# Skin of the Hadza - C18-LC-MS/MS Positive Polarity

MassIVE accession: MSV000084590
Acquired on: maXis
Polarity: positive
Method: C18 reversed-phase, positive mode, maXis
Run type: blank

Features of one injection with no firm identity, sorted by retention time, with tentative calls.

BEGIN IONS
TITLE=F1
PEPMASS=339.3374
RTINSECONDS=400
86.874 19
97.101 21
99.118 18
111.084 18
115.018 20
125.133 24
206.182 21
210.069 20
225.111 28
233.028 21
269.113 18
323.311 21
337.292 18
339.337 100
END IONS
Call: No confident match or formula.

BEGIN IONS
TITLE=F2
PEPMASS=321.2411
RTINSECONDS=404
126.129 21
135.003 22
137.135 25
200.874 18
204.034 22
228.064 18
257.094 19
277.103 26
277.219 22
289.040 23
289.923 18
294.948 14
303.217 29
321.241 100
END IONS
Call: Composition C18H34NaO3+; not identified further. Another ion of the same compound would help confirm this. Much of the strong signal is not assigned to this ion.

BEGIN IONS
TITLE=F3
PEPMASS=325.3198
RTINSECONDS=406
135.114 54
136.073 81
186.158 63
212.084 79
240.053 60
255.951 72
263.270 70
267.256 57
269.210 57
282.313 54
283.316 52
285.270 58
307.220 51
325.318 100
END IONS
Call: Neutral losses: HNCO to 282.313.

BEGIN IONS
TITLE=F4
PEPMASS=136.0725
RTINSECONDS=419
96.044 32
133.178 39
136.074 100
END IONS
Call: Tentative composition C6H11NNaO+. A better scan would help confirm this.

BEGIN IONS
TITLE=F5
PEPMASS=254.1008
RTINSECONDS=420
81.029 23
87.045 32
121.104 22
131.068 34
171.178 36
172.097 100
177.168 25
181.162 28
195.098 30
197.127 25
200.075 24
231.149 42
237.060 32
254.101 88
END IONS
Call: Tentatively 2-[acetyl(2-acetyloxyethyl)amino]ethyl acetate, CC(=O)OCCN(CCOC(C)=O)C(C)=O (C10H17NO5, [M+Na]+).

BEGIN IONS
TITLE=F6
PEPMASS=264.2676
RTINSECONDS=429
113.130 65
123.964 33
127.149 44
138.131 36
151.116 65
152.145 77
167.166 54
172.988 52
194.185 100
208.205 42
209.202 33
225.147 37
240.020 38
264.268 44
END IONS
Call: Neutral losses: C4H8 to 208.205.

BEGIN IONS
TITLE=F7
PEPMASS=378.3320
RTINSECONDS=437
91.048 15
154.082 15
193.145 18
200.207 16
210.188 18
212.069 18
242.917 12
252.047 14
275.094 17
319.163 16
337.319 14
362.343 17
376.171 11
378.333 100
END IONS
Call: Tentative composition C22H45NNaO2+. Another ion of the same compound would help confirm this. Much of the strong signal is not assigned to this ion.

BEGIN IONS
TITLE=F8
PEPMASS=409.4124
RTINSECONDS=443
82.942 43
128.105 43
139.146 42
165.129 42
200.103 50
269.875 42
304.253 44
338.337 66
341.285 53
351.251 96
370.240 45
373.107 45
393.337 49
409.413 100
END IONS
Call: Unknown.
